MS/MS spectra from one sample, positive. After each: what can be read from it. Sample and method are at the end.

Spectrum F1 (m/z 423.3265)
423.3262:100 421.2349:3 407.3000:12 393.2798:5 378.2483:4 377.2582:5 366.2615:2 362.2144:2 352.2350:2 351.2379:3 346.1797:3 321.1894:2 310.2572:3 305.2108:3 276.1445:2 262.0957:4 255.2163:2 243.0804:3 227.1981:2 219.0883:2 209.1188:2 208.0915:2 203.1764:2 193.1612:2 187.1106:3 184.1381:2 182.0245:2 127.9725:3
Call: Tentative composition C29H43O2+. This scan alone may not settle the call. tR 8.3 min.

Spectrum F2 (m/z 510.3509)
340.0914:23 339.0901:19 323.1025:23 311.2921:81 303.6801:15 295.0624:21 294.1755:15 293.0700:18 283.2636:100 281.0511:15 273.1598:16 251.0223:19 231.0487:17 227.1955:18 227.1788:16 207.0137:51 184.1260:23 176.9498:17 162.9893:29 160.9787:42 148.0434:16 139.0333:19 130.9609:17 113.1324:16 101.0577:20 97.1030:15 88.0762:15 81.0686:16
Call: No confident match or formula. tR 8.1 min.

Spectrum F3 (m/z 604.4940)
604.4997:21[C34H70NO5S+ precursor] 601.4758:9 601.4213:11 600.9169:22 588.5001:7 586.4874:25[C34H68NO4S+ (H2O lost)] 582.5277:7 380.2839:17[C19H42NO4S+] 368.2603:6 367.2746:20 366.2658:100[C18H40NO4S+] 366.2305:8[C17H36NO5S+] 352.2519:16[C17H38NO4S+] 349.3433:9 349.2556:14 348.2558:55[C18H38NO3S+] 322.0896:7 297.0350:9 256.2676:12 205.1028:7 125.0995:6 124.0033:18 116.9940:7 110.0592:6[C6H8NO+] 98.9823:7 95.0840:20 85.1008:7[C6H13+] 83.0856:9[C6H11+]
Call: Tentative composition C34H70NO5S+. This scan alone may not settle the call. (p = 0.73). tR 8.1 min.

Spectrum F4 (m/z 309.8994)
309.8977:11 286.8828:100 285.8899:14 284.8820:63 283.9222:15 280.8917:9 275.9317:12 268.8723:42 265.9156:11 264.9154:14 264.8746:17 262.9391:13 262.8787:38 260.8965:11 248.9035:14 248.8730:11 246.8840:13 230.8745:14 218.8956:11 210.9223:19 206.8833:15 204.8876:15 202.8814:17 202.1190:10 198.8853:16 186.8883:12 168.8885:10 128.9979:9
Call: Tentative composition C5H6BrNNaO6S+. This scan alone may not settle the call. Some main peaks are unassigned, so the spectrum may be mixed. tR 10.1 min.

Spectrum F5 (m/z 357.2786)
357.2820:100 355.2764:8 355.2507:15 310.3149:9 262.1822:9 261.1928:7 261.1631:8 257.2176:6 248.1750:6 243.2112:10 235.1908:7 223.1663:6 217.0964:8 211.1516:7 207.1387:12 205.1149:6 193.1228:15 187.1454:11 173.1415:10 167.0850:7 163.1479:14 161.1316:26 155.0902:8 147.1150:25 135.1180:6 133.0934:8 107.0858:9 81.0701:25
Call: Unknown. tR 8.7 min.

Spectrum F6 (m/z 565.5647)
565.5675:77[C36H73N2O2+ precursor] 563.3327:5 563.2406:4 562.3148:4 547.7451:3 547.5487:6 329.3362:3 328.3376:7 327.3368:44[C20H43N2O+] 311.3202:21 310.3097:100[C20H40NO+] 309.3262:25[C20H41N2+] 300.3146:8 300.2455:4 299.3048:36[C18H39N2O+] 284.2914:8 283.2802:12 282.2787:80[C18H36NO+] 281.2961:23[C18H37N2+] 228.2382:5 221.1372:7 181.1543:4 133.0825:4
Call: Likely N-[2-(hexadecanoylamino)ethyl]octadecanamide, CCCCCCCCCCCCCCCCCC(=O)NCCNC(=O)CCCCCCCCCCCCCCC or a close isomer (C36H72N2O2, [M+H]+). (p = 0.71). tR 9.5 min.
Candidates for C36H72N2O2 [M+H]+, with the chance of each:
N-[2-(hexadecanoylamino)ethyl]octadecanamide, CCCCCCCCCCCCCCCCCC(=O)NCCNC(=O)CCCCCCCCCCCCCCC 0.71
not listed 0.29

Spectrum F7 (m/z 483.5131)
329.1232:8 315.0631:8 283.1616:8 253.9054:9 253.2925:13 251.2775:11 239.2761:8 233.0107:9 209.2267:9[C15H29+] 195.2150:14 187.1499:11 184.0870:9 169.1947:18[C12H25+] 167.1866:17 155.1801:14[C11H23+] 153.1611:8 141.1657:11 128.1506:9 127.1464:38 125.1345:18 113.1337:15 111.1163:100[C8H15+] 99.1198:9 98.1045:12 97.1011:81[C7H13+] 95.0835:14 85.1011:82[C6H13+] 83.0838:47
Call: Tentative composition C32H67O2+. (p = 0.59). tR 8.6 min.
Candidates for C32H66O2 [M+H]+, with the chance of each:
dotriacontane-1,15-diol, CCCCCCCCCCCCCCCCCC(O)CCCCCCCCCCCCCCO 0.09
6,8-Dotriacontanediol, CCCCCCCCCCCCCCCCCCCCCCCCC(O)CC(O)CCCCC 0.07
dotriacontane-16,17-diol, CCCCCCCCCCCCCCCC(O)C(O)CCCCCCCCCCCCCCC 0.06
dotriacontane-1,12-diol, CCCCCCCCCCCCCCCCCCCCC(O)CCCCCCCCCCCO 0.06
dotriacontane-1,16-diol, CCCCCCCCCCCCCCCCC(O)CCCCCCCCCCCCCCCO 0.06
not listed 0.66

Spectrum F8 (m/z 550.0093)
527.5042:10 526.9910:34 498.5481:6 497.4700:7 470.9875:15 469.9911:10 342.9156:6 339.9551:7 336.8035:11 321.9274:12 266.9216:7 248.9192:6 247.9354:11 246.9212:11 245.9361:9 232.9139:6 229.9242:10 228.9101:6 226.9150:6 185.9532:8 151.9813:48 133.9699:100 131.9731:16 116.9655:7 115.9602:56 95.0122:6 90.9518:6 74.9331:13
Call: Reads as inorganic or metal-containing ion. This scan alone may not settle the call. (p = 0.72). tR 10.2 min.

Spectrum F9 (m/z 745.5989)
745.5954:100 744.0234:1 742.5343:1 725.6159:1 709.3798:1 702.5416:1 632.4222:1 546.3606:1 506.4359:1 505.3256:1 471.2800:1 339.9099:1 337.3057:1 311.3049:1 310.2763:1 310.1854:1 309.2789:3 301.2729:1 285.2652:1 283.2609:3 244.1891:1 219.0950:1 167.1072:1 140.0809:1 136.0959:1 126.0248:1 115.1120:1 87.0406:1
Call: Not annotated. tR 9.9 min.

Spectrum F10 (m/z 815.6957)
656.6191:6 553.5361:9 552.5334:17 534.5265:3 313.3007:4 312.2986:16 311.2954:100[C20H39O2+]
Call: Tentative composition C48H95O9+. Another ion of the same compound would help confirm this. (p = 0.58). tR 7.8 min.

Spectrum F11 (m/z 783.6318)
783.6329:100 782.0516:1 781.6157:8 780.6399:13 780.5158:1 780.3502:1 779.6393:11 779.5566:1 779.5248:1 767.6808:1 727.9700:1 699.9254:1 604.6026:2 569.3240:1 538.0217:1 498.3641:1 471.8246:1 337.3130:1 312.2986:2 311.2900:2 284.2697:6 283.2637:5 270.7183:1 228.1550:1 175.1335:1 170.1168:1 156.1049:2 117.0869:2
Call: Not annotated. tR 9.3 min.

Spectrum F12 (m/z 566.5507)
564.3731:5 562.6899:4 550.5516:3 549.5458:9 548.5408:29[C36H70NO2+ (H2O lost)] 530.5234:10 495.6741:4 331.0244:3 327.3392:6 311.2834:5 310.3147:3 304.9558:3 292.2957:9 291.2157:4 284.8108:3 283.2718:6 282.2831:20 265.2733:19 264.2691:100[C18H34N+] 253.2755:10 252.2652:9 207.0230:4 185.1467:3 109.1005:7[C8H13+] 82.0664:3 81.0713:5
Call: Tentative composition C36H72NO3+. Another ion of the same compound would help confirm this. (p = 0.51). tR 7.8 min.

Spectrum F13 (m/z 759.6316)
312.2970:5 311.2940:19[C20H39O2+] 284.2674:20 283.2640:100[C18H35O2+] 255.2314:20[C16H31O2+]
Call: Tentative composition C44H87O9+. Another ion of the same compound would help confirm this. (p = 0.65). tR 9.5 min.

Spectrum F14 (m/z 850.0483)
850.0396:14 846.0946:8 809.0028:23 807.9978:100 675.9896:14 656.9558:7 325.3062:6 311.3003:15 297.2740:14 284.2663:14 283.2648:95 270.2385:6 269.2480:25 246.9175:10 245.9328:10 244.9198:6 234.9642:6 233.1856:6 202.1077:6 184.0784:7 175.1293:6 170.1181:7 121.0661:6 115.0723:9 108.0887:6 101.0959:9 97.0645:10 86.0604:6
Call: Mass differences fit C3H6 to 807.9978. tR 8.0 min.

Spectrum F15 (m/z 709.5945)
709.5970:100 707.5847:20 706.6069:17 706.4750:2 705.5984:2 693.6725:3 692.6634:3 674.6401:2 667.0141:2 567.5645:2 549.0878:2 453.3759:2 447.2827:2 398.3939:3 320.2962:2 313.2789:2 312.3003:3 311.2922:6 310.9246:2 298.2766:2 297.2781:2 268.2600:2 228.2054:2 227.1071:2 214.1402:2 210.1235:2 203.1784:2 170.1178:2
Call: Tentative composition C38H81N2O9+. Another ion of the same compound would help confirm this. tR 8.6 min.

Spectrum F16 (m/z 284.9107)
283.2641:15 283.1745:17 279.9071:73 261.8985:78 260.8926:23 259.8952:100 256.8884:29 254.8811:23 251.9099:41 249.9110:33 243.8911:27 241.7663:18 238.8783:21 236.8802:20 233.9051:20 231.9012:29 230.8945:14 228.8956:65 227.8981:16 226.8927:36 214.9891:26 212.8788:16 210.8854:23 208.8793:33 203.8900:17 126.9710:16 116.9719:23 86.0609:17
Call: Reads as inorganic or metal-containing ion. This scan alone may not settle the call. (p = 0.78). tR 10.1 min.

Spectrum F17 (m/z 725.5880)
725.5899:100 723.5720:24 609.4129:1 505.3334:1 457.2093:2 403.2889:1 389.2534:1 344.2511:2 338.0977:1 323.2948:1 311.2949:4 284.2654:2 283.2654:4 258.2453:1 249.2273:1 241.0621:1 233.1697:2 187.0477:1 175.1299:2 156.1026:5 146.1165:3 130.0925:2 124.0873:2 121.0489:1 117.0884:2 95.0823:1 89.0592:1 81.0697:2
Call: No annotation. tR 8.9 min.

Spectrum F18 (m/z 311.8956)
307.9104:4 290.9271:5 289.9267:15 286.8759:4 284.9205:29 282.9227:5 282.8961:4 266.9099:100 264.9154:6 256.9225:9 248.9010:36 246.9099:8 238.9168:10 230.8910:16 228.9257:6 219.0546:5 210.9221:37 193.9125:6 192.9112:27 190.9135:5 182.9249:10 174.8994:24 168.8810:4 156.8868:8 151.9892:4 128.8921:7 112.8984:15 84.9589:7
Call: Reads as inorganic or metal-containing ion. (p = 0.80). tR 10.2 min.

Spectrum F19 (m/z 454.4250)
454.4261:13[C28H56NO3+ precursor] 438.4159:5 437.4201:25 436.4165:100[C28H54NO2+ (H2O lost)] 408.4167:7[C27H54NO+ (CH2O2 lost)] 271.3180:4 270.3169:14[C18H40N+] 268.3020:8 185.1339:5 184.1335:63[C10H18NO2+] 166.1218:4 138.1269:5[C9H16N+] 121.1005:4[C9H13+] 98.9837:6 85.1018:3
Call: Tentatively 10-(octadecylamino)-10-oxodecanoic acid, CCCCCCCCCCCCCCCCCCNC(=O)CCCCCCCCC(=O)O or a related isomer (C28H55NO3, [M+H]+). Likely class: Fatty Acyls. (p = 0.66). tR 7.8 min.
Candidates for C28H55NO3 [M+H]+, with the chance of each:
10-(octadecylamino)-10-oxodecanoic acid, CCCCCCCCCCCCCCCCCCNC(=O)CCCCCCCCC(=O)O 0.66
not listed 0.34

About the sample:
Mass spectrometer: maXis
Sample metadata: run type: blank
Dataset: AMG 500 09202016
MassIVE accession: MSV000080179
